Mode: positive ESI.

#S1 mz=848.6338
m/z 81.0700, 682 C6H9+; 86.0974, 721; 87.0447, 397; 93.0705, 286; 95.0857, 747 C7H11+; 97.0659, 387; 99.0807, 583 C6H11O+; 101.0972, 537; 109.1023, 436; 115.0754, 1787 C6H11O2+; 117.0910, 10000 C6H13O2+; 118.0958, 508; 146.9836, 1034; 175.1329, 3906 C9H19O3+; 184.0732, 1957 C9H12O4+•; 233.1743, 1477 C12H25O4+; 299.2627, 416; 447.3453, 1177 C28H47O4+; 448.3587, 343; 573.4879, 2362; 597.5001, 482; 721.4885, 338; 780.5692, 394; 781.5707, 371
-> Likely CC(O)COC(C)COC(C)COC(C)COC(C)COC(C)COC(C)COC(C)COC(C)COC(C)COC(C)COC(C)COC(C)COC(C)CO (C42H86O15, [M+NH4]+). Class: Organooxygen compounds. RT 5.2 min.
Candidates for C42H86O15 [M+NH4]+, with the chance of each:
CC(O)COC(C)COC(C)COC(C)COC(C)COC(C)COC(C)COC(C)COC(C)COC(C)COC(C)COC(C)COC(C)COC(C)CO: 75%
something else: 25%

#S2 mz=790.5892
m/z 81.0708, 227; 87.0443, 340; 97.0659, 257; 99.0804, 687 C6H11O+; 101.0961, 345; 115.0754, 1436 C6H11O2+; 117.0910, 10000 C6H13O2+; 118.0943, 704; 175.1329, 3591 C9H19O3+; 176.1364, 349; 184.0733, 810; 198.9773, 208; 233.1749, 1227 C12H25O4+; 291.2214, 240; 447.3475, 1039; 448.3588, 285
-> Likely CC(O)COC(C)COC(C)COC(C)COC(C)COC(C)COC(C)COC(C)COC(C)COC(C)COC(C)COC(C)COC(C)CO (C39H80O14, [M+NH4]+). RT 5.1 min.
Candidates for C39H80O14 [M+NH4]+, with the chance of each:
CC(O)COC(C)COC(C)COC(C)COC(C)COC(C)COC(C)COC(C)COC(C)COC(C)COC(C)COC(C)COC(C)CO: 75%
something else: 25%

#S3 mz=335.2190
m/z 79.0551, 103 C6H7+; 81.0700, 539 C6H9+; 83.0856, 198 C6H11+; 91.0550, 87 C7H7+; 93.0699, 210 C7H9+; 95.0855, 451 C7H11+; 97.1011, 133 C7H13+; 105.0709, 94 C8H9+; 107.0857, 150 C8H11+; 109.1012, 255 C8H13+; 119.0865, 86 C9H11+; 121.1024, 124; 123.1169, 136 C9H15+; 133.1028, 107; 135.1185, 131; 137.0977, 113; 149.1341, 76; 161.1347, 95; 335.2189, 10000 precursor
-> Likely formula C18H32O4 ([M+Na]+, ion C18H32NaO4+). RT 5.0 min.

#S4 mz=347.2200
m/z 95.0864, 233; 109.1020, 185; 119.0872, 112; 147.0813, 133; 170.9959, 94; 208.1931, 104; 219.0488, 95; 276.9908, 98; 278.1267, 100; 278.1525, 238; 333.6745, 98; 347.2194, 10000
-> Ion formula C19H32NaO4+; adduct and structure open. This scan alone may not settle the call. RT 5.1 min.

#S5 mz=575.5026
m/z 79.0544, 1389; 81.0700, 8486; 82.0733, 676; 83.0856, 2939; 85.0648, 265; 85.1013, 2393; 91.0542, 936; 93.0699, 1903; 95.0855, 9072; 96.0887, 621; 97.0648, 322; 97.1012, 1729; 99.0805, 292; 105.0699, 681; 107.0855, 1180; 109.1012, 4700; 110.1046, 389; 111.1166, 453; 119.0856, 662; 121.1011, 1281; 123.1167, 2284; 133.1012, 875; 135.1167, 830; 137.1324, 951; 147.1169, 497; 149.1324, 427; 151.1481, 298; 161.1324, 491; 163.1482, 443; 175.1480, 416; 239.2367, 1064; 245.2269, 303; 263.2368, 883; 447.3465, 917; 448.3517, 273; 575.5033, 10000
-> Ranked ion formulas (unconfirmed): C37H67O4+ (score 0.85, explains 97%). If C37H67O4+: fragment formulas: 447.3465 C28H47O4+, 263.2368 C18H31O+, 239.2367 C16H31O+, 175.1480 C13H19+, 163.1482 C12H19+, 161.1324 C12H17+, 149.1324 C11H17+, 147.1169 C11H15+, 137.1324 C10H17+, 135.1167 C10H15+, 133.1012 C10H13+, 123.1167 C9H15+, 121.1011 C9H13+, 119.0856 C9H11+, 111.1166 C8H15+, 109.1012 C8H13+, 107.0855 C8H11+, 105.0699 C8H9+, 97.1012 C7H13+, 95.0855 C7H11+, 93.0699 C7H9+, 91.0542 C7H7+, 85.1013 C6H13+, 83.0856 C6H11+, 81.0700 C6H9+, 79.0544 C6H7+. RT 5.2 min.

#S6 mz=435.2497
m/z 81.0700, 5898 C6H9+; 83.0857, 2271 C6H11+; 93.0700, 2351 C7H9+; 95.0855, 9062 C7H11+; 98.9842, 5850 H4O4P+; 105.0709, 1316; 107.0855, 3098 C8H11+; 109.1012, 5020 C8H13+; 119.0855, 3464 C9H11+; 121.1011, 3545 C9H13+; 123.1167, 3347 C9H15+; 133.1012, 2676 C10H13+; 135.1185, 2759; 137.1342, 1917; 145.1010, 1348 C11H13+; 147.1169, 2458 C11H15+; 149.1325, 2374 C11H17+; 155.0104, 10000 C3H8O5P+; 159.1166, 1980 C12H15+; 161.1323, 1545 C12H17+; 163.1480, 1794 C12H19+; 173.0211, 1346 C3H10O6P+; 173.1326, 1687 C13H17+; 175.1504, 1848; 177.1636, 1238 C13H21+; 187.1484, 1422 C14H19+; 189.1637, 1815 C14H21+; 191.1798, 1924 C14H23+; 201.1638, 4363 C15H21+; 203.1801, 1356 C15H23+; 213.1639, 1683 C16H21+; 245.2260, 3015 C18H29+; 263.2367, 4751 C18H31O+; 337.2735, 7417 C21H37O3+; 338.2763, 2117; 391.3359, 1281
-> A weak lead: LPA 18:2, C21H39O7P, [M+H]+. RT 5.2 min.

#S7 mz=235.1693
m/z 81.0705, 84; 91.0551, 52; 93.0709, 58; 95.0861, 134 C7H11+; 107.0866, 69; 109.1020, 92; 121.1019, 64; 123.0454, 204; 133.0657, 53; 149.0613, 57; 150.0556, 84; 163.1128, 55; 166.0514, 69; 172.9795, 85; 177.0547, 426; 178.0526, 499; 179.1066, 2371 C11H15O2+; 180.1126, 215; 196.0603, 350; 235.1693, 10000 precursor
-> Ion formula C15H23O2+; adduct and structure open. This scan alone may not settle the call. RT 5.2 min.

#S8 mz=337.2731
m/z 79.0544, 1237 C6H7+; 81.0700, 4922 C6H9+; 82.0742, 403; 83.0856, 2244 C6H11+; 91.0543, 717 C7H7+; 93.0699, 1882 C7H9+; 95.0855, 5356 C7H11+; 96.0898, 350; 97.0658, 552 C6H9O+; 97.1012, 1653 C7H13+; 99.0804, 818 C6H11O+; 105.0699, 757 C8H9+; 107.0857, 1469 C8H11+; 109.1012, 3425 C8H13+; 110.1058, 320; 111.0817, 396; 119.0856, 1266 C9H11+; 121.1013, 1247 C9H13+; 123.1167, 1444 C9H15+; 125.0976, 456; 133.1012, 1112 C10H13+; 135.1168, 1152 C10H15+; 137.0961, 1082 C9H13O+; 137.1322, 594 C10H17+; 147.1167, 799 C11H15+; 149.1324, 626 C11H17+; 151.1139, 473; 161.1347, 623; 163.1485, 498 C12H19+; 175.1502, 421; 225.1521, 366; 245.2297, 489; 263.2362, 795 C18H31O+; 275.1994, 1213 C18H27O2+; 307.2255, 1064 C19H31O3+; 337.2731, 10000 precursor
-> A weak lead: MG 18:2, C21H38O4, [M+H-H2O]+. RT 5.2 min.

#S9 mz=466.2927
m/z 79.0544, 327; 81.0700, 1803 C6H9+; 83.0857, 728 C6H11+; 91.0542, 258; 93.0699, 491 C7H9+; 95.0855, 1650 C7H11+; 97.1012, 478 C7H13+; 105.0700, 228; 107.0855, 420 C8H11+; 109.1012, 832 C8H13+; 112.9998, 1902 CH6O4P+; 119.0856, 317; 121.1012, 458 C9H13+; 123.1168, 469 C9H15+; 133.1012, 359; 135.1167, 272; 147.1168, 278; 161.1325, 237; 169.0260, 3298 C4H10O5P+; 175.1480, 209; 187.0365, 344; 245.2263, 274; 263.2367, 471 C18H31O+; 337.2733, 10000 C21H37O3+; 338.2768, 2800; 339.2795, 233; 447.3474, 211
-> [M+NH4]+ of C22H41O7P; a weak lead is CCCCCC=CCC=CCCCCCCCC(=O)OCC(O)COP(=O)(O)OC or something close to it. Class: Glycerophospholipids. RT 5.3 min.
Candidates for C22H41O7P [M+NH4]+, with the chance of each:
CCCCCC=CCC=CCCCCCCCC(=O)OCC(O)COP(=O)(O)OC: 52%
CCCCCC=CCC=CCCCCCCCC(=O)OC(CO)COP(=O)(O)OC (in silico): 4%
something else: 44%

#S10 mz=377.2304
m/z 75.8994, 115; 78.0311, 81; 81.0708, 367 C6H9+; 83.0864, 98 C6H11+; 91.0547, 89 C7H7+; 93.0704, 146 C7H9+; 95.0862, 160 C7H11+; 102.0922, 146; 107.0864, 200 C8H11+; 109.1020, 351 C8H13+; 123.1177, 156 C9H15+; 131.0859, 100 C10H11+; 133.1025, 120; 169.0284, 137; 173.1196, 435; 177.1289, 144; 187.1353, 144; 203.1083, 102; 276.1371, 179; 305.8108, 107; 308.1585, 1063; 309.1653, 130; 377.2296, 10000 precursor
-> Tentative composition C20H34NaO5+. RT 5.1 min.

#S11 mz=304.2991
m/z 91.0542, 4980 C7H7+; 92.0575, 351; 212.2372, 2681 C14H30N+; 213.2406, 470; 304.2991, 10000 precursor
-> [M]+ of C21H38N; a weak lead is Benzododecinium, CCCCCCCCCCCC[N+](C)(C)Cc1ccccc1 or something close to it. Class: Benzene and substituted derivatives. RT 5.2 min.
Candidates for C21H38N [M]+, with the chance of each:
Benzododecinium, CCCCCCCCCCCC[N+](C)(C)Cc1ccccc1: 67%
something else: 33%

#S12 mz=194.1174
m/z 95.0491, 611 C6H7O+; 107.0489, 356 C7H7O+; 113.9637, 1265; 131.9742, 723; 135.0440, 5596 C8H7O2+; 136.0476, 446; 139.1118, 289 C9H15O+; 140.0704, 149; 149.0597, 255 C9H9O2+; 150.0549, 1469 C8H8NO2+; 166.0503, 204; 167.0702, 660; 178.0499, 2257; 194.1175, 10000 precursor
-> Likely formula C11H15NO2 ([M+H]+, ion C11H16NO2+). RT 5.2 min.

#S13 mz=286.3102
m/z 83.0856, 546 C6H11+; 97.1012, 560 C7H13+; 111.1166, 266; 268.2996, 10000 C18H38N+; 269.3031, 2405; 286.3098, 2135 precursor
-> [M+H]+ of C18H39NO; a weak lead is 1-aminooctadecan-4-ol, CCCCCCCCCCCCCCC(O)CCCN or something close to it. RT 5.3 min.

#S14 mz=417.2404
m/z 79.0544, 748 C6H7+; 81.0700, 3389 C6H9+; 83.0856, 780 C6H11+; 86.0966, 529; 91.0552, 595 C7H7+; 93.0700, 902 C7H9+; 95.0855, 3459 C7H11+; 97.1016, 443 C7H13+; 98.9842, 4226 H4O4P+; 99.0814, 347; 105.0712, 471; 107.0855, 801 C8H11+; 109.1012, 2402 C8H13+; 111.0814, 312; 119.0870, 1033; 121.1026, 1301; 123.1169, 1163 C9H15+; 133.1028, 876; 135.1170, 696 C10H15+; 137.1344, 617; 147.1187, 695; 149.1327, 808 C11H17+; 151.1483, 559 C11H19+; 155.0104, 10000 C3H8O5P+; 156.0163, 420; 161.1347, 681; 163.1504, 557; 165.1658, 351; 175.1506, 548; 184.0762, 328; 245.2263, 1851 C18H29+; 246.2337, 374; 263.2367, 3589 C18H31O+; 264.2411, 654; 335.1655, 511; 376.2534, 376
-> Tentative composition C21H38O6P+. RT 5.2 min.
Candidates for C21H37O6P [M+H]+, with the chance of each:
CPA(18:2(9Z,12Z)/0:0), CCCCCC=CCC=CCCCCCCCC(=O)OCC1COP(=O)(O)O1: 43%
something else: 57%

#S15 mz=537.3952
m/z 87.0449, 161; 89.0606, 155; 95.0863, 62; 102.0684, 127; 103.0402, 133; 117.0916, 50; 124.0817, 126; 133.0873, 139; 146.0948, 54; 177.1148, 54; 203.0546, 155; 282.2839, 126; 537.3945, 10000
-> Tentative composition C35H53O4+. This scan alone may not settle the call. RT 5.2 min.

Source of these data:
Organism: Zea mays with Bacillus subtilis
Mass spectrometer: Q-Exactive
Preparation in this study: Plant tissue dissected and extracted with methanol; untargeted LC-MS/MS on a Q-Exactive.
Material: corn plant tissue
Extract: methanol
Treatment: Bacillus subtilis inoculation
Project: Corn-Bacillus Interaction V
Accession: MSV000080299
